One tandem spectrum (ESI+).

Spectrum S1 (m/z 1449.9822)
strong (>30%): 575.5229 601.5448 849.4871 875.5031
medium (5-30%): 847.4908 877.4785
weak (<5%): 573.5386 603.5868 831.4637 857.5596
Tentative composition C79H144NaO17P2+. Another ion of the same compound would help confirm this. Some main peaks are unassigned, so the spectrum may be mixed. RT 1509 s.

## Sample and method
Sample origin: Homo sapiens
Mass spectrometer: LTQ Orbitrap Velos
Preparation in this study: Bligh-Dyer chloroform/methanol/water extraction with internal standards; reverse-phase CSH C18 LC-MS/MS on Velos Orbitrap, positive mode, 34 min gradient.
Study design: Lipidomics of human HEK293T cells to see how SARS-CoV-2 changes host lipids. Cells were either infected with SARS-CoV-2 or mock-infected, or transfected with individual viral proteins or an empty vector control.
Treatment: viral protein NSP2 plasmid
Time: 48 h
Strain: HEK293T
Material: cells
Data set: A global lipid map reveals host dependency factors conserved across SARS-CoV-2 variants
